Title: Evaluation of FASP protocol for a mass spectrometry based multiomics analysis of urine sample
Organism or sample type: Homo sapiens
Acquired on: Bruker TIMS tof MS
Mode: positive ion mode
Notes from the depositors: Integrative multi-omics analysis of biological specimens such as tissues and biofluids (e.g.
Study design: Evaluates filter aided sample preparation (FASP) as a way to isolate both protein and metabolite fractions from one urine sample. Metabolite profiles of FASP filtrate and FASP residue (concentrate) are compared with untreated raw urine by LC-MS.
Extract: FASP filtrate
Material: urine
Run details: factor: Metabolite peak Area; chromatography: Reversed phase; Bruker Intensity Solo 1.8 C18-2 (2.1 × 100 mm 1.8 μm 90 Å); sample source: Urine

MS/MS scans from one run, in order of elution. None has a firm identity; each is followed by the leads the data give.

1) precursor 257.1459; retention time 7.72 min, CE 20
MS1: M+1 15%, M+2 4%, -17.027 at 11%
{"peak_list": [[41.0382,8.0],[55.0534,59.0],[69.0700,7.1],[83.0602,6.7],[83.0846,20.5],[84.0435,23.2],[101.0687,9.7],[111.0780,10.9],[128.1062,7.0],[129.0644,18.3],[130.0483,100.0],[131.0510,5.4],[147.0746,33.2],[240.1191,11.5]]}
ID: C12H21N2O4+; most likely C12H20N2O4 as [M+H]+. No structure assigned. Likely class: Carboxylic acids and derivatives. Estimated probability 0.85.
Fragment ions: m/z 240.1191 C12H18NO4+ (loss of NH3) | m/z 147.0746 C5H11N2O3+ (loss of C7H10O) | m/z 130.0483 C5H8NO3+ (loss of C7H13NO) | m/z 129.0644 C5H9N2O2+ (loss of C7H12O2) | m/z 128.1062 C7H14NO+ (loss of C5H7NO3) | m/z 111.0780 C7H11O+ (loss of C5H10N2O3) | m/z 101.0687 C4H9N2O+ (loss of C8H12O3) | m/z 84.0435 C4H6NO+ (loss of C8H15NO3) | m/z 83.0846 C6H11+ (loss of C6H10N2O4) | m/z 83.0602 C4H7N2+ (loss of C8H14O4) | m/z 69.0700 C5H9+ (loss of C7H12N2O4) | m/z 55.0534 C4H7+ | m/z 41.0382 C3H5+
Ranked candidates for C12H20N2O4 [M+H]+: 13% N(2)-[(2E)-3-methylhex-2-enoyl]-glutamine, CCCC(C)=CC(=O)NC(CCC(N)=O)C(=O)O | 8% 5-amino-2-(hept-2-enoylamino)-5-oxopentanoic acid, CCCCC=CC(=O)NC(CCC(N)=O)C(=O)O (in silico) | 79% something else

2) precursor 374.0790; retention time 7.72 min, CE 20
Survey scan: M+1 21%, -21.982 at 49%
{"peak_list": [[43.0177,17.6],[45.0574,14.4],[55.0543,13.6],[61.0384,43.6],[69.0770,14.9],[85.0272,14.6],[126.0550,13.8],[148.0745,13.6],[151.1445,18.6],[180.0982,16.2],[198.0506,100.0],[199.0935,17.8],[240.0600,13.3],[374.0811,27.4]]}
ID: Mass differences fit C6H8O6 to 198.0506. Low-mass fragments fit 55.0543 C4H7+, 43.0177 C2H3O+.

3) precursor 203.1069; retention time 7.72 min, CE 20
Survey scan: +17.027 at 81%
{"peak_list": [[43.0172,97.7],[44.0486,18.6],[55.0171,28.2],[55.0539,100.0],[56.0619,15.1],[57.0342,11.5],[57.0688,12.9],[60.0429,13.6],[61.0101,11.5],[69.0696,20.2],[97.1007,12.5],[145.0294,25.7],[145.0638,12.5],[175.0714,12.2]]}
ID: Low-mass fragments fit 97.1007 C7H13+, 69.0696 C5H9+, 57.0688 C4H9+, 57.0342 C3H5O+, 55.0539 C4H7+, 55.0171 C3H3O+, 44.0486 C2H6N+, 43.0172 C2H3O+.

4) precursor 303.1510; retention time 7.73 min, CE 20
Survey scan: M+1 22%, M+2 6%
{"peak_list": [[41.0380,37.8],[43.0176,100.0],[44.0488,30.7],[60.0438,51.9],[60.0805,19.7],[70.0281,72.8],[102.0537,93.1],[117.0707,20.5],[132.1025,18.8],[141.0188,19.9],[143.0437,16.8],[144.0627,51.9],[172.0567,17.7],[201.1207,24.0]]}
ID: Best ion formula, uncertain: C13H23N2O6+. This scan alone may not settle the call. Estimated probability 0.76.
Fragment ions: m/z 201.1207 C9H17N2O3+ (loss of C4H6O3) | m/z 143.0437 C5H7N2O3+ (loss of C8H16O3) | m/z 141.0188 C6H5O4+ (loss of C7H18N2O2) | m/z 132.1025 C6H14NO2+ (loss of C7H9NO4) | m/z 117.0707 C9H9+ (loss of C4H14N2O6) | m/z 102.0537 C4H8NO2+ | m/z 70.0281 C3H4NO+ | m/z 60.0805 C3H10N+ | m/z 60.0438 C2H6NO+ | m/z 44.0488 C2H6N+ | m/z 43.0176 C2H3O+ | m/z 41.0380 C3H5+
Ranked candidates for C13H22N2O6 [M+H]+: 6% CC(=O)NC(CCC(=O)NC(CC(C)C)C(=O)O)C(=O)O (in silico) | 4% CC(=O)NC(CCC(=O)O)C(=O)NC(CC(C)C)C(=O)O (in silico) | 90% something else

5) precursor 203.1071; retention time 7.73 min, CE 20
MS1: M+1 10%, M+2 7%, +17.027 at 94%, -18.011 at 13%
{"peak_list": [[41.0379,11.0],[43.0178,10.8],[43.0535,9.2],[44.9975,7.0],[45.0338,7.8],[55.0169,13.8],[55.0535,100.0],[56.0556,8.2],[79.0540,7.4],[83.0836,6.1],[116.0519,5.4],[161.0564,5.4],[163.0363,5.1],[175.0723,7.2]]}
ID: Low-mass fragments fit 83.0836 C6H11+, 55.0535 C4H7+, 55.0169 C3H3O+, 45.0338 C2H5O+, 43.0535 C3H7+, 43.0178 C2H3O+, 41.0379 C3H5+. Tentative formulas, best first: C13H15O2+ (68% of fragment height); C10H19O2S+ (64% of fragment height).

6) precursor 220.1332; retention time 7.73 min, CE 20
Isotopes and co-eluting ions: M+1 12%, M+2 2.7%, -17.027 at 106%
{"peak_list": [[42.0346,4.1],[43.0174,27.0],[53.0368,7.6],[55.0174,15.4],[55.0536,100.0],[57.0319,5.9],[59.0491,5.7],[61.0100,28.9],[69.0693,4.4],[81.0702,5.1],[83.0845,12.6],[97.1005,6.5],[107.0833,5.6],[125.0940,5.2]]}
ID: Best ion formula, uncertain: C10H22NO2S+. Estimated probability 0.69.
Fragment ions: m/z 125.0940 C8H13O+ (loss of C2H9NOS) | m/z 107.0833 C8H11+ (loss of C2H11NO2S) | m/z 97.1005 C7H13+ (loss of C3H9NO2S) | m/z 83.0845 C6H11+ (loss of C4H11NO2S) | m/z 81.0702 C6H9+ (loss of C4H13NO2S) | m/z 69.0693 C5H9+ (loss of C5H13NO2S) | m/z 61.0100 C2H5S+ (loss of C8H17NO2) | m/z 59.0491 C3H7O+ (loss of C7H15NOS) | m/z 57.0319 C3H5O+ (loss of C7H17NOS) | m/z 55.0536 C4H7+ (loss of C6H15NO2S) | m/z 55.0174 C3H3O+ (loss of C7H19NOS) | m/z 53.0368 C4H5+ (loss of C6H17NO2S) | m/z 43.0174 C2H3O+ (loss of C8H19NOS) | m/z 42.0346 C2H4N+ (loss of C8H18O2S)

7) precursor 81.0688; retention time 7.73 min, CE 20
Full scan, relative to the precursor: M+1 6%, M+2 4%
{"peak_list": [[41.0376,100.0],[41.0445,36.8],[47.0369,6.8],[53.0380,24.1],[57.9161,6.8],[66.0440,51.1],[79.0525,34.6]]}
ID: Best ion formula, uncertain: C6H9+. May be an in-source fragment. Estimated probability 0.73.
Fragment ions: m/z 53.0380 C4H5+ (loss of C2H4) | m/z 41.0376 C3H5+ (loss of C3H4)

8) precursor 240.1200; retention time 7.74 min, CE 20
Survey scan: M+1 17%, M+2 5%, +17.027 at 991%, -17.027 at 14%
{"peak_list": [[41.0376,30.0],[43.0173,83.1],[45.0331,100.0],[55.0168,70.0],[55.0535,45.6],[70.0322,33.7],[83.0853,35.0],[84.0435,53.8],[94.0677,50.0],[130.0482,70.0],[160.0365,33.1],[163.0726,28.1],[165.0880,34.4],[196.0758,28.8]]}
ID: Best ion formula, uncertain: C12H18NO4+. This scan alone may not settle the call. Estimated probability 0.76.
Fragment ions: m/z 163.0726 C10H11O2+ (loss of C2H7NO2) | m/z 130.0482 C5H8NO3+ (loss of C7H10O) | m/z 84.0435 C4H6NO+ (loss of C8H12O3) | m/z 83.0853 C6H11+ (loss of C6H7NO4) | m/z 55.0535 C4H7+ (loss of C8H11NO4) | m/z 55.0168 C3H3O+ (loss of C9H15NO3) | m/z 45.0331 C2H5O+ (loss of C10H13NO3) | m/z 43.0173 C2H3O+ (loss of C10H15NO3) | m/z 41.0376 C3H5+ (loss of C9H13NO4)

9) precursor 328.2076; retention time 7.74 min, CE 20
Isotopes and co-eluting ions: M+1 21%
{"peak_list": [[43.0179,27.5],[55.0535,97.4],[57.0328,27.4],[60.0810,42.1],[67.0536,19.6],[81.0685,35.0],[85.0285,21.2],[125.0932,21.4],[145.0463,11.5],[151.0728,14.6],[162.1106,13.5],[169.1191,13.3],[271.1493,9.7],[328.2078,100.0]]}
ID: Composition C17H30NO5+; not identified further. This scan alone may not settle the call. Estimated probability 0.97.
Fragment ions: m/z 328.2078 C17H30NO5+ (precursor) | m/z 162.1106 C7H16NO3+ (loss of C10H14O2) | m/z 151.0728 C9H11O2+ (loss of C8H19NO3) | m/z 85.0285 C4H5O2+ | m/z 81.0685 C6H9+ | m/z 67.0536 C5H7+ | m/z 60.0810 C3H10N+ | m/z 57.0328 C3H5O+ | m/z 55.0535 C4H7+ | m/z 43.0179 C2H3O+

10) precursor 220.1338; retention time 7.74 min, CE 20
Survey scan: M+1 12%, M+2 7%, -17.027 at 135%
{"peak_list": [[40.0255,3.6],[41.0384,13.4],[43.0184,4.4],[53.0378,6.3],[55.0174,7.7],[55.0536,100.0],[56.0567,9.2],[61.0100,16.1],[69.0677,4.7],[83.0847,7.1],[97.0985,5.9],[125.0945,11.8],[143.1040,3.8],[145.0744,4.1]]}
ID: Best ion formula, uncertain: C10H22NO2S+. Estimated probability 0.69.
Fragment ions: m/z 125.0945 C8H13O+ (loss of C2H9NOS) | m/z 83.0847 C6H11+ (loss of C4H11NO2S) | m/z 69.0677 C5H9+ (loss of C5H13NO2S) | m/z 61.0100 C2H5S+ (loss of C8H17NO2) | m/z 55.0536 C4H7+ (loss of C6H15NO2S) | m/z 55.0174 C3H3O+ (loss of C7H19NOS) | m/z 53.0378 C4H5+ (loss of C6H17NO2S) | m/z 43.0184 C2H3O+ (loss of C8H19NOS) | m/z 41.0384 C3H5+ (loss of C7H17NO2S)

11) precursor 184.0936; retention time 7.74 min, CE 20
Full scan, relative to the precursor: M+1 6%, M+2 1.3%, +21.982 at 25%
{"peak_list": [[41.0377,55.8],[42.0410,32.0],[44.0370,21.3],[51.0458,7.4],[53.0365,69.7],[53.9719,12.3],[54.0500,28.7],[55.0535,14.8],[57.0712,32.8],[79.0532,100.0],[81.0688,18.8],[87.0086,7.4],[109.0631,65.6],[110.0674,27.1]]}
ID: Best ion formula, uncertain: C9H14NO3+. Likely class: Carboxylic acids and derivatives. This scan alone may not settle the call. Estimated probability 0.89.
Fragment ions: m/z 109.0631 C7H9O+ (loss of C2H5NO2) | m/z 87.0086 C3H3O3+ (loss of C6H11N) | m/z 81.0688 C6H9+ (loss of C3H5NO3) | m/z 79.0532 C6H7+ (loss of C3H7NO3) | m/z 57.0712 C4H9+ (loss of C5H5NO3) | m/z 55.0535 C4H7+ (loss of C5H7NO3) | m/z 53.0365 C4H5+ (loss of C5H9NO3) | m/z 41.0377 C3H5+ (loss of C6H9NO3)

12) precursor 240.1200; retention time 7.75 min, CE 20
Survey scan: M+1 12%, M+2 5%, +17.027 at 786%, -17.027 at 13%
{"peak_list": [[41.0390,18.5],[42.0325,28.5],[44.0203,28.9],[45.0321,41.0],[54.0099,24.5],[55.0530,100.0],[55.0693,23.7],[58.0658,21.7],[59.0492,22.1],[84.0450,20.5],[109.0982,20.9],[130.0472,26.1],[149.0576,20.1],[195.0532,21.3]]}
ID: Best ion formula, uncertain: C12H18NO4+. This scan alone may not settle the call. Estimated probability 0.76.
Fragment ions: m/z 149.0576 C9H9O2+ (loss of C3H9NO2) | m/z 84.0450 C4H6NO+ (loss of C8H12O3) | m/z 59.0492 C3H7O+ (loss of C9H11NO3) | m/z 58.0658 C3H8N+ (loss of C9H10O4) | m/z 55.0530 C4H7+ (loss of C8H11NO4) | m/z 45.0321 C2H5O+ (loss of C10H13NO3) | m/z 42.0325 C2H4N+ (loss of C10H14O4) | m/z 41.0390 C3H5+ (loss of C9H13NO4)

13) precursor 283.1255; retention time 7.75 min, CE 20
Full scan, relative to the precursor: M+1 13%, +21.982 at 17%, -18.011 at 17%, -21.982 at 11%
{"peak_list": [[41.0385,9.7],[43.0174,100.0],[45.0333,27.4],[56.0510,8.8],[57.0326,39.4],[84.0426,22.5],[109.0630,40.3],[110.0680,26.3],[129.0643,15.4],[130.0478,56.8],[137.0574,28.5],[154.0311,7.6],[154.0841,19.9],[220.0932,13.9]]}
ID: Mass differences fit C5H7NO3 to 154.0841. Tentative formulas, best first: C13H19N2O5+ (88% of fragment height). Top candidate: [M+H]+ of C13H18N2O5. Assuming C13H19N2O5+: fragments: 220.0932 C12H14NO3+, 154.0841 C8H12NO2+, 137.0574 C8H9O2+, 130.0478 C5H8NO3+, 129.0643 C5H9N2O2+, 109.0630 C7H9O+, 84.0426 C4H6NO+, 57.0326 C3H5O+, 56.0510 C3H6N+, 45.0333 C2H5O+, 43.0174 C2H3O+, 41.0385 C3H5+.

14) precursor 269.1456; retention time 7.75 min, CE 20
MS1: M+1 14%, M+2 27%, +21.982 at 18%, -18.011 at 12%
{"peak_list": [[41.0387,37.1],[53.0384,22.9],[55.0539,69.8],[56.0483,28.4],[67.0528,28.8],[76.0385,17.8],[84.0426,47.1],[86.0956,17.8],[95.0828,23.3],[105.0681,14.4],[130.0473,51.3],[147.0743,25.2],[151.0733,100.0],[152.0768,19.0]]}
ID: Best ion formula, uncertain: C13H21N2O4+. This scan alone may not settle the call. Estimated probability 0.78.
Fragment ions: m/z 151.0733 C9H11O2+ (loss of C4H10N2O2) | m/z 147.0743 C5H11N2O3+ (loss of C8H10O) | m/z 130.0473 C5H8NO3+ (loss of C8H13NO) | m/z 105.0681 C8H9+ (loss of C5H12N2O4) | m/z 86.0956 C5H12N+ (loss of C8H9NO4) | m/z 84.0426 C4H6NO+ (loss of C9H15NO3) | m/z 76.0385 C2H6NO2+ (loss of C11H15NO2) | m/z 67.0528 C5H7+ | m/z 56.0483 C3H6N+ | m/z 55.0539 C4H7+ | m/z 53.0384 C4H5+ | m/z 41.0387 C3H5+

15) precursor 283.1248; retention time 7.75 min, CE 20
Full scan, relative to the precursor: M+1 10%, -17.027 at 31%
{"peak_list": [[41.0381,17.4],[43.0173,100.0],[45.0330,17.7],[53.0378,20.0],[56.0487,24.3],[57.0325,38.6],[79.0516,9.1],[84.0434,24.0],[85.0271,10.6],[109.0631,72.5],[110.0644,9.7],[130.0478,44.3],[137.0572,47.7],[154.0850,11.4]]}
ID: Best ion formula, uncertain: C13H19N2O5+. Estimated probability 0.65.
Fragment ions: m/z 154.0850 C8H12NO2+ (loss of C5H7NO3) | m/z 137.0572 C8H9O2+ (loss of C5H10N2O3) | m/z 130.0478 C5H8NO3+ (loss of C8H11NO2) | m/z 109.0631 C7H9O+ (loss of C6H10N2O4) | m/z 85.0271 C4H5O2+ (loss of C9H14N2O3) | m/z 84.0434 C4H6NO+ (loss of C9H13NO4) | m/z 57.0325 C3H5O+ | m/z 56.0487 C3H6N+ | m/z 53.0378 C4H5+ | m/z 45.0330 C2H5O+ | m/z 43.0173 C2H3O+ | m/z 41.0381 C3H5+

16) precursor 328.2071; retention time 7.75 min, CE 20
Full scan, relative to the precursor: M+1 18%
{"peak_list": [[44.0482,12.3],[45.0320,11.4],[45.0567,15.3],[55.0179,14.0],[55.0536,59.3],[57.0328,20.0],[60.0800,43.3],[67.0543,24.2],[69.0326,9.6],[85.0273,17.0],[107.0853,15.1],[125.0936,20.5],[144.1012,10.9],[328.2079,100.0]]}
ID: Composition C17H30NO5+; not identified further. This scan alone may not settle the call. Estimated probability 0.97.
Fragment ions: m/z 328.2079 C17H30NO5+ (precursor) | m/z 144.1012 C7H14NO2+ (loss of C10H16O3) | m/z 125.0936 C8H13O+ | m/z 107.0853 C8H11+ | m/z 85.0273 C4H5O2+ | m/z 69.0326 C4H5O+ | m/z 67.0543 C5H7+ | m/z 60.0800 C3H10N+ | m/z 57.0328 C3H5O+ | m/z 55.0536 C4H7+ | m/z 55.0179 C3H3O+ | m/z 45.0320 C2H5O+ | m/z 44.0482 C2H6N+

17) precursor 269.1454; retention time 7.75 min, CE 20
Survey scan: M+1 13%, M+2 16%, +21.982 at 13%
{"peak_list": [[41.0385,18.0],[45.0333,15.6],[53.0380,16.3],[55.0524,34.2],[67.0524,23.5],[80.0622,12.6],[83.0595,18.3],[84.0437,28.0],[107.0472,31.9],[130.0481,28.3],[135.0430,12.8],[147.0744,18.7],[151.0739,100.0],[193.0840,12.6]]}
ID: Best ion formula, uncertain: C13H21N2O4+. Likely class: Carboxylic acids and derivatives. This scan alone may not settle the call. Estimated probability 0.79.
Fragment ions: m/z 193.0840 C11H13O3+ (loss of C2H8N2O) | m/z 151.0739 C9H11O2+ (loss of C4H10N2O2) | m/z 147.0744 C5H11N2O3+ (loss of C8H10O) | m/z 135.0430 C8H7O2+ (loss of C5H14N2O2) | m/z 130.0481 C5H8NO3+ (loss of C8H13NO) | m/z 107.0472 C7H7O+ (loss of C6H14N2O3) | m/z 84.0437 C4H6NO+ (loss of C9H15NO3) | m/z 83.0595 C4H7N2+ (loss of C9H14O4) | m/z 67.0524 C5H7+ | m/z 55.0524 C4H7+ | m/z 53.0380 C4H5+ | m/z 45.0333 C2H5O+ | m/z 41.0385 C3H5+

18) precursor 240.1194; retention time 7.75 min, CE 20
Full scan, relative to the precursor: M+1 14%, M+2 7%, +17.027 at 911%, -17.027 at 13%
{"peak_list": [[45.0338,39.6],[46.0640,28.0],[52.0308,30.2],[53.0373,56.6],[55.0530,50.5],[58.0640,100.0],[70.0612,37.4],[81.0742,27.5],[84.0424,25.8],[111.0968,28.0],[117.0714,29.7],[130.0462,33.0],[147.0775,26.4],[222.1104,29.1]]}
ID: Best ion formula, uncertain: C12H18NO4+. This scan alone may not settle the call. Estimated probability 0.74.
Fragment ions: m/z 222.1104 C12H16NO3+ (loss of H2O) | m/z 84.0424 C4H6NO+ (loss of C8H12O3) | m/z 58.0640 C3H8N+ (loss of C9H10O4) | m/z 55.0530 C4H7+ (loss of C8H11NO4) | m/z 53.0373 C4H5+ (loss of C8H13NO4) | m/z 46.0640 C2H8N+ (loss of C10H10O4) | m/z 45.0338 C2H5O+ (loss of C10H13NO3)

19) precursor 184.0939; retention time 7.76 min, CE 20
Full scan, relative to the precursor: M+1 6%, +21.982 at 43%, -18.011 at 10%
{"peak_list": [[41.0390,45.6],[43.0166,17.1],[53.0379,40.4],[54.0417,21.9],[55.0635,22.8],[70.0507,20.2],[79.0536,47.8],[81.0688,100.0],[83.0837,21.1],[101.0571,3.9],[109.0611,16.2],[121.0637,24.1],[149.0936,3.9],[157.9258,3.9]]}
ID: Composition C9H14NO3+; not identified further. This scan alone may not settle the call. Estimated probability 0.90.
Fragment ions: m/z 121.0637 C8H9O+ (loss of CH5NO2) | m/z 83.0837 C6H11+ (loss of C3H3NO3) | m/z 81.0688 C6H9+ (loss of C3H5NO3) | m/z 79.0536 C6H7+ (loss of C3H7NO3) | m/z 53.0379 C4H5+ (loss of C5H9NO3) | m/z 43.0166 C2H3O+ (loss of C7H11NO2) | m/z 41.0390 C3H5+ (loss of C6H9NO3)

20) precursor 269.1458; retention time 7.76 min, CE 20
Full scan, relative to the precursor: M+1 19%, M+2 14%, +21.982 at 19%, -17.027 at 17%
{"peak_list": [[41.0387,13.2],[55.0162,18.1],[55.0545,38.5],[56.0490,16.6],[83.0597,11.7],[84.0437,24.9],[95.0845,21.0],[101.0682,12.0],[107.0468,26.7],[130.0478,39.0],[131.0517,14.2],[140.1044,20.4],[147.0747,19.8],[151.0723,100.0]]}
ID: Best ion formula, uncertain: C13H21N2O4+. Likely class: Carboxylic acids and derivatives. Estimated probability 0.63.
Fragment ions: m/z 151.0723 C4H11N2O4+ (loss of C9H10) | m/z 147.0747 C5H11N2O3+ (loss of C8H10O) | m/z 140.1044 C8H14NO+ (loss of C5H7NO3) | m/z 130.0478 C5H8NO3+ (loss of C8H13NO) | m/z 107.0468 C7H7O+ (loss of C6H14N2O3) | m/z 95.0845 C7H11+ (loss of C6H10N2O4) | m/z 84.0437 C4H6NO+ (loss of C9H15NO3) | m/z 83.0597 C4H7N2+ (loss of C9H14O4) | m/z 56.0490 C3H6N+ | m/z 55.0545 C4H7+ | m/z 55.0162 C3H3O+ | m/z 41.0387 C3H5+

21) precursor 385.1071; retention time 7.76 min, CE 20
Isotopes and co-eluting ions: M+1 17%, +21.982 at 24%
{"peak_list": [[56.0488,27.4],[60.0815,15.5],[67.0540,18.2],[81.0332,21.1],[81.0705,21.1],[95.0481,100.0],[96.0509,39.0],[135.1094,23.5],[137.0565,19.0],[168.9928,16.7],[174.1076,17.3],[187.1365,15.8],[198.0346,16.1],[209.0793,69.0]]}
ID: Mass differences fit C6H8O6 to 209.0793. Low-mass fragments fit 81.0705 C6H9+, 60.0815 C3H10N+, 56.0488 C3H6N+.

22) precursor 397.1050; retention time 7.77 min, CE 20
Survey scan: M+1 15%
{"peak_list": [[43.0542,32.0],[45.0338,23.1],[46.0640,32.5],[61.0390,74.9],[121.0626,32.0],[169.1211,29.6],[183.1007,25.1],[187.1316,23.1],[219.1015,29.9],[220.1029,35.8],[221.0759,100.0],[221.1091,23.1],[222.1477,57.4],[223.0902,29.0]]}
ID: Mass differences fit C6H8O6 to 221.0759. Low-mass fragments fit 46.0640 C2H8N+, 45.0338 C2H5O+, 43.0542 C3H7+. Tentative formulas, best first: C17H21N2O7S+ (92% of fragment height).

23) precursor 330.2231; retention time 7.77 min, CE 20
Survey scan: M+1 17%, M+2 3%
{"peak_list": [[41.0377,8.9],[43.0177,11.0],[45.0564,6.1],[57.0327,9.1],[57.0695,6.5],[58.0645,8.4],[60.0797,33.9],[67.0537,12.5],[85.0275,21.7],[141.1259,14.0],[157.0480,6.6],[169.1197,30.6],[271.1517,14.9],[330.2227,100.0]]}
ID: A weak lead: CAR 10:1;O, C17H31NO5, [M+H]+. Estimated probability 0.64.
Fragment ions: m/z 330.2227 C17H32NO5+ (precursor) | m/z 271.1517 C14H23O5+ (loss of C3H9N) | m/z 169.1197 C10H17O2+ (loss of C7H15NO3) | m/z 157.0480 C7H9O4+ (loss of C10H23NO) | m/z 141.1259 C9H17O+ (loss of C8H15NO4) | m/z 85.0275 C4H5O2+ | m/z 67.0537 C5H7+ | m/z 60.0797 C3H10N+ | m/z 58.0645 C3H8N+ | m/z 57.0695 C4H9+ | m/z 57.0327 C3H5O+ | m/z 43.0177 C2H3O+ | m/z 41.0377 C3H5+

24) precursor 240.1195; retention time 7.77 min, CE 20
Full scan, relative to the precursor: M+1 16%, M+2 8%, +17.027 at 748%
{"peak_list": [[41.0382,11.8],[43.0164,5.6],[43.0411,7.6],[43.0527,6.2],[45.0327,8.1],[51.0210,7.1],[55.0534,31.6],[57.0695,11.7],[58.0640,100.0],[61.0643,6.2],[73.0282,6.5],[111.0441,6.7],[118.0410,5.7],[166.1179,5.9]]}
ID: Best ion formula, uncertain: C12H18NO4+. Another ion of the same compound would help confirm this. Estimated probability 0.57.
Fragment ions: m/z 111.0441 C6H7O2+ (loss of C6H11NO2) | m/z 73.0282 C3H5O2+ (loss of C9H13NO2) | m/z 61.0643 C3H9O+ (loss of C9H9NO3) | m/z 58.0640 C3H8N+ (loss of C9H10O4) | m/z 57.0695 C4H9+ (loss of C8H9NO4) | m/z 55.0534 C4H7+ (loss of C8H11NO4) | m/z 51.0210 C4H3+ (loss of C8H15NO4) | m/z 45.0327 C2H5O+ (loss of C10H13NO3) | m/z 43.0527 C3H7+ (loss of C9H11NO4) | m/z 43.0164 C2H3O+ (loss of C10H15NO3) | m/z 41.0382 C3H5+ (loss of C9H13NO4)

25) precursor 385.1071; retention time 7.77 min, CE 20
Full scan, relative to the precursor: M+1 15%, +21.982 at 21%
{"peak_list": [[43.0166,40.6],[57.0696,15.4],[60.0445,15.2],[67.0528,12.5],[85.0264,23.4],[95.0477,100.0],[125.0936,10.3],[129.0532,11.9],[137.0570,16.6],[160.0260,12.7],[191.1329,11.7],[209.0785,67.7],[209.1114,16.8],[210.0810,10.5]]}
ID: Mass differences fit C6H8O6 to 209.0785. Low-mass fragments fit 60.0445 C2H6NO+, 57.0696 C4H9+, 43.0166 C2H3O+.

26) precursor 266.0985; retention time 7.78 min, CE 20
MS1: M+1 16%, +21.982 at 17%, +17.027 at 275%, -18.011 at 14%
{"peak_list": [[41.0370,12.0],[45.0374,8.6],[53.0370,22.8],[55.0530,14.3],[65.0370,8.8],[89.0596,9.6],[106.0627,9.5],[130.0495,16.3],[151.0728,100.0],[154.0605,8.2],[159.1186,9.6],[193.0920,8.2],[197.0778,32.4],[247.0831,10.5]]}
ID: Best ion formula, uncertain: C13H16NO5+. This scan alone may not settle the call. Estimated probability 0.83.
Fragment ions: m/z 197.0778 C10H13O4+ (loss of C3H3NO) | m/z 151.0728 C9H11O2+ (loss of C4H5NO3) | m/z 130.0495 C5H8NO3+ (loss of C8H8O2) | m/z 89.0596 C4H9O2+ (loss of C9H7NO3) | m/z 65.0370 C5H5+ | m/z 55.0530 C4H7+ | m/z 53.0370 C4H5+ | m/z 41.0370 C3H5+

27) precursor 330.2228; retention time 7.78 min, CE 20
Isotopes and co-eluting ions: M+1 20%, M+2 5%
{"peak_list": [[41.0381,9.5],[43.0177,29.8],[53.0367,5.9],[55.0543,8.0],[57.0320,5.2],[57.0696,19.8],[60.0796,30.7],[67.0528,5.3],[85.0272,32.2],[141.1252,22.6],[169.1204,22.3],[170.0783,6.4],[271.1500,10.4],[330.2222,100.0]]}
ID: A weak lead: CAR 10:1;O, C17H31NO5, [M+H]+. Estimated probability 0.66.
Fragment ions: m/z 330.2222 C17H32NO5+ (precursor) | m/z 271.1500 C14H23O5+ (loss of C3H9N) | m/z 170.0783 C8H12NO3+ (loss of C9H20O2) | m/z 169.1204 C10H17O2+ (loss of C7H15NO3) | m/z 141.1252 C9H17O+ (loss of C8H15NO4) | m/z 85.0272 C4H5O2+ | m/z 67.0528 C5H7+ | m/z 60.0796 C3H10N+ | m/z 57.0696 C4H9+ | m/z 57.0320 C3H5O+ | m/z 55.0543 C4H7+ | m/z 53.0367 C4H5+ | m/z 43.0177 C2H3O+ | m/z 41.0381 C3H5+

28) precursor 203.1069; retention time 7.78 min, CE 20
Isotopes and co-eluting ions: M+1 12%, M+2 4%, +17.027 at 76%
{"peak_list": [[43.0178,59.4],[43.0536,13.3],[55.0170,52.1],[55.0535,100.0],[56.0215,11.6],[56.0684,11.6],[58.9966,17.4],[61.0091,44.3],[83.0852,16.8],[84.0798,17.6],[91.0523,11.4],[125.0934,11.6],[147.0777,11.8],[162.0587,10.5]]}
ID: Low-mass fragments fit 84.0798 C5H10N+, 83.0852 C6H11+, 55.0535 C4H7+, 55.0170 C3H3O+, 43.0536 C3H7+, 43.0178 C2H3O+. Possible markers: 84.0798 (lysine or pipecolate immonium).

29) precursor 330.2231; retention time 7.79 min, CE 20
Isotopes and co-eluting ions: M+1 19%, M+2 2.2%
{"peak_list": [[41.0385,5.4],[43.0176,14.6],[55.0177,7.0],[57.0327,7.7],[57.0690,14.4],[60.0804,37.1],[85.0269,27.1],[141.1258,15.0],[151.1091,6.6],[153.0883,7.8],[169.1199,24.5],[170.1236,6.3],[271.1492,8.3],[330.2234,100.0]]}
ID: A weak lead: CAR 10:1;O, C17H31NO5, [M+H]+. Estimated probability 0.66.
Fragment ions: m/z 330.2234 C17H32NO5+ (precursor) | m/z 169.1199 C10H17O2+ (loss of C7H15NO3) | m/z 153.0883 C9H13O2+ (loss of C8H19NO3) | m/z 151.1091 C10H15O+ (loss of C7H17NO4) | m/z 141.1258 C9H17O+ (loss of C8H15NO4) | m/z 85.0269 C4H5O2+ | m/z 60.0804 C3H10N+ | m/z 57.0690 C4H9+ | m/z 57.0327 C3H5O+ | m/z 55.0177 C3H3O+ | m/z 43.0176 C2H3O+ | m/z 41.0385 C3H5+
